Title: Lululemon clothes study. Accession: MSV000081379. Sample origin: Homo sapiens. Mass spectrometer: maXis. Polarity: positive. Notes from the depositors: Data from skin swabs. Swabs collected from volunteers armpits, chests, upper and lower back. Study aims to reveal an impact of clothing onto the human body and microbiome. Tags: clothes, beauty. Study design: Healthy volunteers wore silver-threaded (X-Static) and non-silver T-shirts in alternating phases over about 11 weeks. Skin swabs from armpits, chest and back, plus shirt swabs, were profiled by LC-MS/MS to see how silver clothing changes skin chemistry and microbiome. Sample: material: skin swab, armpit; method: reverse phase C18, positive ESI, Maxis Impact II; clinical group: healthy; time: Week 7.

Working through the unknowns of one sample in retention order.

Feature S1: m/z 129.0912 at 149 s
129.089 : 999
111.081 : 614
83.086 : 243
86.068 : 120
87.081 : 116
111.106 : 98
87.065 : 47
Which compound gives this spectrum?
Candidate ion formulas, none certain: C7H13O2+ (65% of fragment height). If right, neutral C7H12O2, [M+H]+. If C7H13O2+: main product ions: 111.081 C7H11O+, 87.081 C5H11O+, 83.086 C6H11+. Precursor loses H2O to 111.081, C2H2O to 87.081, CH2O2 to 83.086.

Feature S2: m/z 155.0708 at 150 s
85.065 : 999 [C5H9O+ (loss of C3H2O2)]
127.076 : 779 [C7H11O2+ (loss of CO)]
155.072 : 307 [C8H11O3+ (precursor)]
128.078 : 137
109.067 : 132
145.048 : 126
81.069 : 101 [C6H9+ (loss of C2H2O3)]
138.102 : 84
82.073 : 75
124.027 : 73
86.067 : 68
113.965 : 68
121.033 : 68
119.035 : 66
133.034 : 64
85.026 : 62
128.062 : 62
143.037 : 60
110.067 : 44
131.006 : 44
What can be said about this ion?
Ion formula C8H11O3+; adduct and structure open. This scan alone may not settle the call.

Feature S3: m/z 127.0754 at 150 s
127.076 : 999 [C7H11O2+ (precursor)]
85.065 : 711 [C5H9O+ (loss of C2H2O)]
109.066 : 245 [C7H9O+ (loss of H2O)]
81.072 : 111
86.088 : 96
109.037 : 83
83.085 : 81 [C6H11+ (loss of CO2)]
110.069 : 77
79.054 : 64 [C6H7+ (loss of CH4O2)]
84.921 : 62
86.070 : 57
85.090 : 53
What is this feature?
Ion formula C7H11O2+; adduct and structure open. This scan alone may not settle the call.
Ranked candidates for C7H10O2 [M+H]+: 3-methylhex-3-ene-2,5-dione, CC(=O)C=C(C)C(C)=O: 8%; hept-3-ene-2,6-dione, CC(=O)C=CCC(C)=O: 3%; not listed: 89%

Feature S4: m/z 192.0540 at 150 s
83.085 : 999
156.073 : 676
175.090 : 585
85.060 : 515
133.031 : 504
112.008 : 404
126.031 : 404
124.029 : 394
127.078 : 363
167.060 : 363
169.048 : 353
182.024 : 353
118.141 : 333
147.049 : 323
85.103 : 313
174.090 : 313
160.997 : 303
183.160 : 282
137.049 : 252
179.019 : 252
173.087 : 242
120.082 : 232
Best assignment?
Unknown.

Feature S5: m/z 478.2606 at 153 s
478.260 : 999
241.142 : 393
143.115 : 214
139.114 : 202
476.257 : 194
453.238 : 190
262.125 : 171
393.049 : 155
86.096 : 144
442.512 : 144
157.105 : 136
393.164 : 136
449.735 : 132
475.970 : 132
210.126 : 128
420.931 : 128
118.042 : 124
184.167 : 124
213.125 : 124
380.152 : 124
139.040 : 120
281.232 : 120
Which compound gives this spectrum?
Small ions: 86.096 C5H12N+.

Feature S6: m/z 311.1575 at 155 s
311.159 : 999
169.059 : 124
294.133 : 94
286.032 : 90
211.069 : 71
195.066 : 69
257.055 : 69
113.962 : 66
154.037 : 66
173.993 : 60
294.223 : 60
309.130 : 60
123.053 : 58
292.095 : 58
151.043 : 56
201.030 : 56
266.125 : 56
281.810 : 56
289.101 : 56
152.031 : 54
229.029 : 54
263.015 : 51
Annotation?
Ion formula C13H24N2NaO5+; adduct and structure open. This ion alone may not settle the call.

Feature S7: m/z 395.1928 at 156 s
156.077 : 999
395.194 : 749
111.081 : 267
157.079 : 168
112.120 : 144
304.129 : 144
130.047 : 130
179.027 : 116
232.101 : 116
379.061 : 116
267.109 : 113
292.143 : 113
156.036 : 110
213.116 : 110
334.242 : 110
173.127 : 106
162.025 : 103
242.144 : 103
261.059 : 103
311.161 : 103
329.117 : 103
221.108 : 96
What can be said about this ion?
Precursor loses C3H9NO2 to 304.129.

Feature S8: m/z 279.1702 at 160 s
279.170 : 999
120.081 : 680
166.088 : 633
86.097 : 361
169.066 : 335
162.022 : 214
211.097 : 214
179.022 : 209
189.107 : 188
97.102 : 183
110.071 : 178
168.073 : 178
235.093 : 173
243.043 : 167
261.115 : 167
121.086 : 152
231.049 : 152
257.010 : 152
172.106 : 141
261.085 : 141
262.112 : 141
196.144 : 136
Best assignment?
Ion formula C15H23N2O3+; adduct and structure open. This scan alone may not settle the call.

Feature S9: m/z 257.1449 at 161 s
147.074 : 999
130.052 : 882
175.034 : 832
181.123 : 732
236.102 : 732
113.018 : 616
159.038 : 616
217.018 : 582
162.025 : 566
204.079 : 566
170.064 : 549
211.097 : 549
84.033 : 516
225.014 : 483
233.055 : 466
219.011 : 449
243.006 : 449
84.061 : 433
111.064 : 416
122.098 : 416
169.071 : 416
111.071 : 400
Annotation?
Small ions: 122.098 C8H12N+.

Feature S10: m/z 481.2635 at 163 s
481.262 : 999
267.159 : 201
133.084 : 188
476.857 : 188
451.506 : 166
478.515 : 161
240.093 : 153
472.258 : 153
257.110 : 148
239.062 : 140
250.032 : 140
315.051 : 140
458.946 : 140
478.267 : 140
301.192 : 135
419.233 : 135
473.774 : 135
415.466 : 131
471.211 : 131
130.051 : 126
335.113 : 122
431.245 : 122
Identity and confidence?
Ion formula C20H42NaO11+; adduct and structure open. This ion alone may not settle the call. Some main peaks are unassigned, so the spectrum may be mixed.

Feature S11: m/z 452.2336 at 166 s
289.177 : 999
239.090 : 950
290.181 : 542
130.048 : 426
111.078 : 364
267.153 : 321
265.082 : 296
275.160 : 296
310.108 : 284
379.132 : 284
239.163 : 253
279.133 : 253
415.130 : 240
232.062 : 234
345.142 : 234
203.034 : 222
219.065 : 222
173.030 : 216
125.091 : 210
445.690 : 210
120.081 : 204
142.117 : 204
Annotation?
Precursor loses C6H10O5 to 290.181.

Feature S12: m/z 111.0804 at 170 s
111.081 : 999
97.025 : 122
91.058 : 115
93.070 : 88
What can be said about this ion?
Ion C7H11O+, likely [M+H]+ of C7H10O; structure open.

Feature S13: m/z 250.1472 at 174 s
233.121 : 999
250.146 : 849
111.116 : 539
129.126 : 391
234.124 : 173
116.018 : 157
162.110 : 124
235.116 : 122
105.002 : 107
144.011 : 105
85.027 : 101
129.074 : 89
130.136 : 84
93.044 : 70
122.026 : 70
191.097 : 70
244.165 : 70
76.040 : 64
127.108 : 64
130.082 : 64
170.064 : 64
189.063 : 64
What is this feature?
Candidate ion formulas, none certain: C11H24NO3S+ (74% of fragment height). If right, neutral C11H23NO3S, [M+H]+. If C11H24NO3S+: fragment formulas: 233.121 C11H21O3S+, 170.064 C8H12NOS+, 129.126 C8H17O+, 129.074 C7H13S+, 122.026 C3H8NO2S+, 116.018 C4H6NOS+, 111.116 C8H15+, 105.002 C3H5O2S+, 85.027 C4H5O2+, 76.040 C2H6NO2+. Precursor loses NH3 to 233.121.

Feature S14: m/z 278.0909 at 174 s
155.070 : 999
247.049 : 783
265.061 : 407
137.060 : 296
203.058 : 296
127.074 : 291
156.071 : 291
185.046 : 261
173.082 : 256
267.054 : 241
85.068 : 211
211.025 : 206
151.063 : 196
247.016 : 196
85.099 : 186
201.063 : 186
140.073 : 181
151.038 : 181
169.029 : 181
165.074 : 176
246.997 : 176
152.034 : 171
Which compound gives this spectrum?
Precursor loses CH5N to 247.049, C2H5NO2 to 203.058. Small ions: 140.073 C7H10NO2+.

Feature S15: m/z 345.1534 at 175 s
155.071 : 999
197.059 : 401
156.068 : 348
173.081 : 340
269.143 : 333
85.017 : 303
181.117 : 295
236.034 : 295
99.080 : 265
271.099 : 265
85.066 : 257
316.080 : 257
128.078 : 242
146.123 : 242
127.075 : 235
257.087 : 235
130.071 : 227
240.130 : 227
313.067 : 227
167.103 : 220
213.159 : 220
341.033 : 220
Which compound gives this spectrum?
Ion formula probably C16H25O8+. The call may need more than this one scan. Some main peaks are unassigned, so the spectrum may be mixed.

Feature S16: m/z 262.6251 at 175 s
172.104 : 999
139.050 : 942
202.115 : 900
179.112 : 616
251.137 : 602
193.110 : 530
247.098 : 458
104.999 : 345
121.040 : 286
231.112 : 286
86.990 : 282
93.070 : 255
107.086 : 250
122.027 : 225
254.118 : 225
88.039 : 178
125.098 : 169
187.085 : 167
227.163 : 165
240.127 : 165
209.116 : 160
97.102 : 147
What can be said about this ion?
Unassigned.

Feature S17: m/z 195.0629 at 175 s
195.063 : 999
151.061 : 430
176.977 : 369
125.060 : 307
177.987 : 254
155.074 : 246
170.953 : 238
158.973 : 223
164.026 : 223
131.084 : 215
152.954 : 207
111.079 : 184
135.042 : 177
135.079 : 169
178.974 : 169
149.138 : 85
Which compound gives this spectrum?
Ion formula C8H12NaO4+; adduct and structure open. This ion alone may not settle the call.

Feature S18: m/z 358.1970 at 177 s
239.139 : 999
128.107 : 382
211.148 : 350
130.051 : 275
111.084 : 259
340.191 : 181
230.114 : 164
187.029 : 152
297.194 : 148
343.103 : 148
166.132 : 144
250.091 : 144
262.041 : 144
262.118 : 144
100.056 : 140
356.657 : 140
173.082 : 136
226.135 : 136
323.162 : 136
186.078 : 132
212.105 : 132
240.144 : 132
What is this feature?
Precursor loses H2O + NH3 to 323.162.

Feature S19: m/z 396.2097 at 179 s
396.212 : 999 [C17H31N3NaO6+ (precursor)]
297.143 : 535
269.114 : 115
179.043 : 110
279.134 : 105
327.107 : 105
377.226 : 97
265.109 : 94 [C14H17O5+]
297.230 : 94
373.818 : 92
394.670 : 92
169.056 : 89
228.135 : 89
351.110 : 89
206.108 : 81
296.136 : 81
391.113 : 81
192.054 : 79
375.676 : 79
394.709 : 79
211.923 : 76
293.073 : 76
Best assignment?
Ion formula probably C17H31N3NaO6+. This ion alone may not settle the call.

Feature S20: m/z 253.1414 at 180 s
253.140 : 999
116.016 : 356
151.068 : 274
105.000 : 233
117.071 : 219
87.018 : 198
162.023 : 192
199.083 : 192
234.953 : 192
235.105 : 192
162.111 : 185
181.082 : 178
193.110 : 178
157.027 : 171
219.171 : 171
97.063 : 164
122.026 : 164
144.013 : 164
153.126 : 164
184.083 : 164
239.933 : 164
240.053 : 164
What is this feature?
Ion formula probably C12H22NaO4+. This scan alone may not settle the call. Some main peaks are unassigned, so the spectrum may be mixed.

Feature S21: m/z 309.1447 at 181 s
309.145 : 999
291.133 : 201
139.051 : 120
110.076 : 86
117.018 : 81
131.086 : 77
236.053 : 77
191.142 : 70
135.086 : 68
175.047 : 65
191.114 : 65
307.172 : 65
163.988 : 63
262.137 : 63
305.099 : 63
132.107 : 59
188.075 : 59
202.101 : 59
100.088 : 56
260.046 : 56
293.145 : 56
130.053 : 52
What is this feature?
Ion formula probably C15H21N2O5+. This scan alone may not settle the call.

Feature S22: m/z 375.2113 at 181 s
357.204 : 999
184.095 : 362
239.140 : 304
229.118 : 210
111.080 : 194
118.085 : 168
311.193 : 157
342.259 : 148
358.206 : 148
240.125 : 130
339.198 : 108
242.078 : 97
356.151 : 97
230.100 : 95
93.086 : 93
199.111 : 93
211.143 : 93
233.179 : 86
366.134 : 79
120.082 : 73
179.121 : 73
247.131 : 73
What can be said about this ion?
Candidate ion formulas, none certain: C17H31N2O7+ (77% of fragment height). If right, neutral C17H30N2O7, [M+H]+. If C17H31N2O7+: assigned ions: 357.204 C17H29N2O6+, 239.140 C12H19N2O3+, 230.100 C10H16NO5+, 229.118 C10H17N2O4+, 211.143 C11H19N2O2+, 199.111 C14H15O+, 184.095 C9H14NO3+, 120.082 C8H10N+, 118.085 C5H12NO2+, 111.080 C7H11O+. Precursor loses H2O to 357.204.
